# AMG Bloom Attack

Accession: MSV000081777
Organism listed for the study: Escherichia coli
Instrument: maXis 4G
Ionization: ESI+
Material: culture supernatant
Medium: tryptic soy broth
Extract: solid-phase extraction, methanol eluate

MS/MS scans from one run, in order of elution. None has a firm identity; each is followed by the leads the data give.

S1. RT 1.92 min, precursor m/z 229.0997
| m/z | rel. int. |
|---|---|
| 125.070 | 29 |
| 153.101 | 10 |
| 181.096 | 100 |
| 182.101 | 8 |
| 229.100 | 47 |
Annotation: Tentatively cyclo(methionylpropyl), CSCCC1NC(=O)C2CCCN2C1=O or a related isomer (C10H16N2O2S, [M+H]+).
Candidates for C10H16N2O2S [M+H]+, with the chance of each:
cyclo(methionylpropyl), CSCCC1NC(=O)C2CCCN2C1=O (0.60)
something else (0.40)
Assigned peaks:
229.100 precursor
181.096 C9H13N2O2+ (loss of CH4S)
153.101 C8H13N2O+ (loss of C2H4OS)
125.070 C6H9N2O+ (loss of C4H8OS)

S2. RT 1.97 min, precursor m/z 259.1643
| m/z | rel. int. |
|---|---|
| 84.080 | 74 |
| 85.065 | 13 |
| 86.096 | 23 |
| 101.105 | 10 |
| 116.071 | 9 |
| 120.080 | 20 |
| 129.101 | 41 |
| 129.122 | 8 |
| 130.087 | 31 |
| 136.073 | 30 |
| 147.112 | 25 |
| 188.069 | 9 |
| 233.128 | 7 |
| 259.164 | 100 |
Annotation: Ion C12H23N2O4+, likely [M+H]+ of C12H22N2O4; structure open.
Candidates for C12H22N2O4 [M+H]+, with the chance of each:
CC(=O)CCCC(=O)NC(CCCCN)C(=O)O (in silico) (0.12)
something else (0.88)
Assigned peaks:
259.164 precursor
147.112 C6H15N2O2+ (loss of C6H8O2)
130.087 C6H12NO2+ (loss of C6H11NO2)
129.101 C6H13N2O+ (loss of C6H10O3)
120.080 C8H10N+ (loss of C4H13NO4)
116.071 C5H10NO2+ (loss of C7H13NO2)
86.096 C5H12N+ (loss of C7H11NO4)
85.065 C5H9O+ (loss of C7H14N2O3)
84.080 C5H10N+ (loss of C7H13NO4)

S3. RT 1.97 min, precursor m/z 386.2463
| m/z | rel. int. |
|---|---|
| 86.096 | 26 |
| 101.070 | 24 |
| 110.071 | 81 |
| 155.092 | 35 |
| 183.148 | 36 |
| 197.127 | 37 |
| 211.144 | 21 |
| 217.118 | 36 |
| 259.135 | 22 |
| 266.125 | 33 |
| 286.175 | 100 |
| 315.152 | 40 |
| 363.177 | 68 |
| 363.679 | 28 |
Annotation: Fragments with one fitting formula: 101.070 C4H9N2O+, 86.096 C5H12N+. Often a marker: 86.096 (leucine or isoleucine immonium); isomers are possible.

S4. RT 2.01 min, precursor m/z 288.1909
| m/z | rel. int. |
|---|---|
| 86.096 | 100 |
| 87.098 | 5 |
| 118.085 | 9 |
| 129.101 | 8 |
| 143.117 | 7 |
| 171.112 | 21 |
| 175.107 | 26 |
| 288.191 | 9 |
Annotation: Tentatively Ile-Gly-Val, CCC(C)C(N)C(=O)NCC(=O)NC(C(=O)O)C(C)C or a related isomer (C13H25N3O4, [M+H]+). Class: Polypeptides.
Candidates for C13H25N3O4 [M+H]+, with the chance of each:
Ile-Gly-Val, CCC(C)C(N)C(=O)NCC(=O)NC(C(=O)O)C(C)C (0.56)
Leu-Gly-Val, CC(C)CC(N)C(=O)NCC(=O)NC(C(=O)O)C(C)C (0.06)
something else (0.38)
Assigned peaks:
288.191 precursor
175.107 C7H15N2O3+ (loss of C6H11NO)
171.112 C8H15N2O2+ (loss of C5H11NO2)
143.117 C7H15N2O+ (loss of C6H11NO3)
129.101 C6H13N2O+ (loss of C7H13NO3)
118.085 C5H12NO2+ (loss of C8H14N2O2)
86.096 C5H12N+

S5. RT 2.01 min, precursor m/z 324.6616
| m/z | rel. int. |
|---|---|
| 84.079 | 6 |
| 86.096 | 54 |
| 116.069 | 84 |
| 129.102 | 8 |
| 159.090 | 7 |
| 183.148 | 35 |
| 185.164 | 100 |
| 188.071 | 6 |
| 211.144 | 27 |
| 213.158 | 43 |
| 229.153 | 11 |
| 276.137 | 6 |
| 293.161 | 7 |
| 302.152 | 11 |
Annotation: Fragments with one fitting formula: 116.069 C5H10NO2+, 86.096 C5H12N+, 84.079 C5H10N+. Often a marker: 86.096 (leucine or isoleucine immonium); isomers are possible.

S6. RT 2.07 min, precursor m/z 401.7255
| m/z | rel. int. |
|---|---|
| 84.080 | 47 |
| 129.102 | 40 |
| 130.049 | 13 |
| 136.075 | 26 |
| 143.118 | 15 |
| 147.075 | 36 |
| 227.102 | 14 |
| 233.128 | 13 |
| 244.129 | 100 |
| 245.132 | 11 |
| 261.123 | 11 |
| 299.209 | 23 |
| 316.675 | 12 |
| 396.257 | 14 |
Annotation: Fragments with one fitting formula: 147.075 C5H11N2O3+, 84.080 C5H10N+. Often a marker: 84.080 (lysine or pipecolate immonium); isomers are possible.

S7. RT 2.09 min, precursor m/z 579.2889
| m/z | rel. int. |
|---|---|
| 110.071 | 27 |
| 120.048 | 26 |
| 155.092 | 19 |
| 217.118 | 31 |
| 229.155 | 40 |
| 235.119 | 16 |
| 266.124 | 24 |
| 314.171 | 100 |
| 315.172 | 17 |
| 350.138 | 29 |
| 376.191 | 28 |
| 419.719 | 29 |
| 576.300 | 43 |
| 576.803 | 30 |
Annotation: Ion C25H39N8O8+, likely [M+H]+ of C25H38N8O8; structure open.
Assigned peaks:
350.138 C10H20N7O7+
229.155 C11H21N2O3+
155.092 C6H11N4O+
110.071 C5H8N3+

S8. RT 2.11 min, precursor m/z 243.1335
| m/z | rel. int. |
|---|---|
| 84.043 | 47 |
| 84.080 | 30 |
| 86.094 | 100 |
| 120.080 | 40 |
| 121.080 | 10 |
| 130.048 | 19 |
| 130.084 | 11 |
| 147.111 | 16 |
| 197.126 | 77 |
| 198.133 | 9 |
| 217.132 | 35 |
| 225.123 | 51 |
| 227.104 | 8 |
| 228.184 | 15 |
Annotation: Ion C11H19N2O4+, likely [M+H]+ of C11H18N2O4; structure open.
Candidates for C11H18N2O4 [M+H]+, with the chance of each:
CC(C)CC1NC(=O)C(CCC(=O)O)NC1=O (0.38)
Pyroglutamylleucine, CC(C)CC(NC(=O)C1CCC(=O)N1)C(=O)O (0.06)
3-(5-butan-2-yl-3,6-dioxopiperazin-2-yl)propanoic acid, CCC(C)C1NC(=O)C(CCC(=O)O)NC1=O (0.06)
something else (0.50)
Assigned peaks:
227.104 C10H15N2O4+ (loss of CH4)
225.123 C11H17N2O3+ (loss of H2O)
197.126 C10H17N2O2+ (loss of CH2O2)
147.111 C6H15N2O2+ (loss of C5H4O2)
130.084 C6H12NO2+ (loss of C5H7NO2)
120.080 C8H10N+ (loss of C3H9NO4)
84.080 C5H10N+ (loss of C6H9NO4)
84.043 C4H6NO+ (loss of C7H13NO3)

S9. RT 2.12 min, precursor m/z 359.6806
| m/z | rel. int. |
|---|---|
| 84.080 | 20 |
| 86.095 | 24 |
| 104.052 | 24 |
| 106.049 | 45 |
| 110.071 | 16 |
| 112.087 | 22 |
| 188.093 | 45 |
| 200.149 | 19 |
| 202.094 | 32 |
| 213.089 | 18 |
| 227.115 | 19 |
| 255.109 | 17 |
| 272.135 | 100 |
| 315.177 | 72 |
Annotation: Fragments with one fitting formula: 106.049 C3H8NO3+, 86.095 C5H12N+, 84.080 C5H10N+. Often a marker: 86.095 (leucine or isoleucine immonium), 84.080 (lysine or pipecolate immonium); isomers are possible.

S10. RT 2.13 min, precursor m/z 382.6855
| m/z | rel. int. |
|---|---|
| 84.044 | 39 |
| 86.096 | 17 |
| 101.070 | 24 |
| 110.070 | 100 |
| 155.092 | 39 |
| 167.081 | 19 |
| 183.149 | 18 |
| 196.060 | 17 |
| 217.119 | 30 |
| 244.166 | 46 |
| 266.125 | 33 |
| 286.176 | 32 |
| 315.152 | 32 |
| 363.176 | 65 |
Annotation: Fragments with one fitting formula: 101.070 C4H9N2O+, 86.096 C5H12N+. Often a marker: 86.096 (leucine or isoleucine immonium); isomers are possible.

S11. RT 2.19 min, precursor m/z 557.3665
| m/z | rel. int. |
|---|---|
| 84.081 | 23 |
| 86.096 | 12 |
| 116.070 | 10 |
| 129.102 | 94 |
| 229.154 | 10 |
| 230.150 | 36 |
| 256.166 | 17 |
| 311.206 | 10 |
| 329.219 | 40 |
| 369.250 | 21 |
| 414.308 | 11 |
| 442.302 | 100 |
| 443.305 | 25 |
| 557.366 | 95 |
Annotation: Tentatively CCC(C)C(NC(=O)C(NC(=O)C(CCCCN)NC(=O)C(N)C(C)O)C(C)C)C(=O)N1CCCC1C(=O)O or a related isomer (C26H48N6O7, [M+H]+).
Candidates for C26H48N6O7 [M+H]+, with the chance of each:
CCC(C)C(NC(=O)C(NC(=O)C(CCCCN)NC(=O)C(N)C(C)O)C(C)C)C(=O)N1CCCC1C(=O)O (0.16)
something else (0.84)
Assigned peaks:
557.366 precursor
442.302 C21H40N5O5+ (loss of C5H9NO2)
329.219 C15H29N4O4+
256.166 C12H22N3O3+
230.150 C10H20N3O3+
229.154 C11H21N2O3+
129.102 C6H13N2O+
116.070 C5H10NO2+
86.096 C5H12N+
84.081 C5H10N+

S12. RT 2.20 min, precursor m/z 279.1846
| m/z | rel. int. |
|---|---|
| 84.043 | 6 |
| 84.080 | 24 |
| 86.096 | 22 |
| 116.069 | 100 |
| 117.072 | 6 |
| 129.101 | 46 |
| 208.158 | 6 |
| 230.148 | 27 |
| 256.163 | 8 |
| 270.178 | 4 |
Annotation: Fragments with one fitting formula: 116.069 C5H10NO2+, 86.096 C5H12N+, 84.080 C5H10N+. Often a marker: 86.096 (leucine or isoleucine immonium), 84.080 (lysine or pipecolate immonium); isomers are possible.

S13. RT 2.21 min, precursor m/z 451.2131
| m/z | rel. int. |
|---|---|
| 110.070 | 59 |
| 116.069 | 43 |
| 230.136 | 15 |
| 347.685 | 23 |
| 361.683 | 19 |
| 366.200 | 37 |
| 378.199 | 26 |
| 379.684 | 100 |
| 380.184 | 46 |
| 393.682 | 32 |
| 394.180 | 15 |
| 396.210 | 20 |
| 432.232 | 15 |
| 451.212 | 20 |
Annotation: Fragments with one fitting formula: 116.069 C5H10NO2+.

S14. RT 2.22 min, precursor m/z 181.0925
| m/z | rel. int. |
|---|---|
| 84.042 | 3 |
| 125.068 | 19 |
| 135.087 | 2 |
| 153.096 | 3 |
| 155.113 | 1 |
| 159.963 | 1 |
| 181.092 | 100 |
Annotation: Tentative formulas, best first: C4H13N4O4+ (42% of fragment height).

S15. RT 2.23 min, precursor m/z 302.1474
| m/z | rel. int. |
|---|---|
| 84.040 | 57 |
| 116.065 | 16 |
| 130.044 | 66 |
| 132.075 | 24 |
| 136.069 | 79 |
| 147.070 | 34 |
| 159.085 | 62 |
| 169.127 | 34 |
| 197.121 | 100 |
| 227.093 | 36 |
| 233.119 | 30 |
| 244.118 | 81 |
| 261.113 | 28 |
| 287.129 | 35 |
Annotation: Tentative composition C16H20N3O3+. This scan alone may not settle the call.

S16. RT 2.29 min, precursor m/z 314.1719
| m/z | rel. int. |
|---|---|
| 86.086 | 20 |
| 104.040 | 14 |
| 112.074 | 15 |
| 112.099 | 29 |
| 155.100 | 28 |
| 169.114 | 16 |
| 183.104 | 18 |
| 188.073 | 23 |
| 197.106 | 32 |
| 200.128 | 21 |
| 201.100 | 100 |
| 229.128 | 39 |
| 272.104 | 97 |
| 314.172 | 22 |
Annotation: Tentative composition C17H25NNaO3+. This spectrum alone may not be enough to confirm it. Much of the strong signal is not assigned to this ion.

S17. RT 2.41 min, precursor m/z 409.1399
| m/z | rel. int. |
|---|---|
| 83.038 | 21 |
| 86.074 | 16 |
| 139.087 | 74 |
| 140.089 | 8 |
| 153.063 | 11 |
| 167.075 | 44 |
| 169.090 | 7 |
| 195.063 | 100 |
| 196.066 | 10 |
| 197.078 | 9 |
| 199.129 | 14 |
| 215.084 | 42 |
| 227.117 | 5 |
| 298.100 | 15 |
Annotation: Tentative formulas, best first: C20H20F3N2O4+ (98% of fragment height).

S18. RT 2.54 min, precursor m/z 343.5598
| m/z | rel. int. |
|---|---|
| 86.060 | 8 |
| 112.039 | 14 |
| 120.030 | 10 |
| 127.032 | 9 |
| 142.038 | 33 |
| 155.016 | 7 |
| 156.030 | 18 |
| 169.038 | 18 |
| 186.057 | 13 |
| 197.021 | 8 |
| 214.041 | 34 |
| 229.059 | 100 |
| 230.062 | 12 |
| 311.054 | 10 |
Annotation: Fragments with one fitting formula: 112.039 C5H6NO2+, 86.060 C4H8NO+.

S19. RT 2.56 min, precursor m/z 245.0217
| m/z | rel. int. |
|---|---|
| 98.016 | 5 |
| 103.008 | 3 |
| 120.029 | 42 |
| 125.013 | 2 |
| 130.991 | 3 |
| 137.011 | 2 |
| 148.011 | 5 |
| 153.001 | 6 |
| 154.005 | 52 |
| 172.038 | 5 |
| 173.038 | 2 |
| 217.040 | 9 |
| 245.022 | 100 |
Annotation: Tentative formulas, best first: C8H9N2O5S+ (85% of fragment height).

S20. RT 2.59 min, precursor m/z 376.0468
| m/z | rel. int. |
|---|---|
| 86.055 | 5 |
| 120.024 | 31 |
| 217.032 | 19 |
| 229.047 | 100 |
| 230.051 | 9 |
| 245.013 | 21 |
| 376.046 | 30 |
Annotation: Unknown.

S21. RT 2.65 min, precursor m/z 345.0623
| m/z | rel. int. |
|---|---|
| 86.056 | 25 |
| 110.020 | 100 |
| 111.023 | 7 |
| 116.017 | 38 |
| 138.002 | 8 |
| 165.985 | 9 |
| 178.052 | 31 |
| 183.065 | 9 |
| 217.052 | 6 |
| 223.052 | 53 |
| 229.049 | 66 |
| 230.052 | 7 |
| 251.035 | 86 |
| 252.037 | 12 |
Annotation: Tentative formulas, best first: C13H12F3N4O2S+ (94% of fragment height).

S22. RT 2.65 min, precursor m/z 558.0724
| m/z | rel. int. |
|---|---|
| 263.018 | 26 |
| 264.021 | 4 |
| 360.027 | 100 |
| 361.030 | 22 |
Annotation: Tentative formulas, best first: C25H20NO12S+ (100% of fragment height).

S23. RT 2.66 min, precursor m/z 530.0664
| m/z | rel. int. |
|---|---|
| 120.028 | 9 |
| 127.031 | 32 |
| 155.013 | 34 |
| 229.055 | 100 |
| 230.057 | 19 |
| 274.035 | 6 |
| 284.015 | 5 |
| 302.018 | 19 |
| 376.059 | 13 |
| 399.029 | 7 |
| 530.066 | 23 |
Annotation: Tentative formulas, best first: C13H26NO17P2+ (98% of fragment height).

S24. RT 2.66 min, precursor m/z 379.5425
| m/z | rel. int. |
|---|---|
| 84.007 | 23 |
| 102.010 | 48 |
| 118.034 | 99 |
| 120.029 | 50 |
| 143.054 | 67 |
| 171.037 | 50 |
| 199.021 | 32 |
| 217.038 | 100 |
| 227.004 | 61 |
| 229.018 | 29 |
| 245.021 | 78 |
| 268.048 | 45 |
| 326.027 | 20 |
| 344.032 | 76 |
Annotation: Fragments with one fitting formula: 84.007 C3H2NO2+.

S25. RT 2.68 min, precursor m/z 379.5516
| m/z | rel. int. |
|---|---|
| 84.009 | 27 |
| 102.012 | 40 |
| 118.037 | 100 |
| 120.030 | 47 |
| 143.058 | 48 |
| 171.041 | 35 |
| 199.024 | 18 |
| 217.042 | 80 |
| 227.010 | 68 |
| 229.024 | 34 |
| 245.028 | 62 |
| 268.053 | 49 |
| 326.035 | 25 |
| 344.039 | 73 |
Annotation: Fragments with one fitting formula: 84.009 C3H2NO2+.

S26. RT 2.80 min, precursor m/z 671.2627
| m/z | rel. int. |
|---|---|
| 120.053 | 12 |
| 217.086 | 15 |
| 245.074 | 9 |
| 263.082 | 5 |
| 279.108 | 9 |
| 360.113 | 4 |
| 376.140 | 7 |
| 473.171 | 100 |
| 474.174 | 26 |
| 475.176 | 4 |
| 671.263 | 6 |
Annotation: No annotation.

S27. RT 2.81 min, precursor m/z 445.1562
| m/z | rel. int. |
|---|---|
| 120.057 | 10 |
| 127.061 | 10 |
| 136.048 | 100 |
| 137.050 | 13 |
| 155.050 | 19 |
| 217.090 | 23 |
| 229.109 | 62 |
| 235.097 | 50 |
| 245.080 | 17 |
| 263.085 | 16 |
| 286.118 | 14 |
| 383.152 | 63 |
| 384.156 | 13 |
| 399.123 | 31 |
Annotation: Tentative formulas, best first: C21H25N4O5S+ (97% of fragment height).

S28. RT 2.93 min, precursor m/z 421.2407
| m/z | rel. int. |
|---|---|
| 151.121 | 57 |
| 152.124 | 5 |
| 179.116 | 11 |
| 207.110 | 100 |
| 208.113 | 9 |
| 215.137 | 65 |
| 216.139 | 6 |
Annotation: Ion C21H33N4O5+, likely [M+H]+ of C21H32N4O5; structure open. Class: Carboxylic acids and derivatives. This scan alone may not settle the call.
Assigned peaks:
215.137 C10H19N2O3+
179.116 C10H15N2O+
151.121 C9H15N2+

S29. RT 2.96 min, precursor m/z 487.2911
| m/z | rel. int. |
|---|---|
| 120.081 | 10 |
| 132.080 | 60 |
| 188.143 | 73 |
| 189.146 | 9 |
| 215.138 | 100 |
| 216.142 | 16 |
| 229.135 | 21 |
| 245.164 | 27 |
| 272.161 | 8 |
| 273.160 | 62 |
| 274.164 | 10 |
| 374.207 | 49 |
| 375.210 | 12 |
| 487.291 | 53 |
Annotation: Ion C26H39N4O5+, likely [M+H]+ of C26H38N4O5; structure open.
Assigned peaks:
487.291 precursor
273.160 C16H21N2O2+
245.164 C15H21N2O+
229.135 C14H17N2O+
215.138 C10H19N2O3+
188.143 C13H18N+
132.080 C9H10N+
120.081 C8H10N+
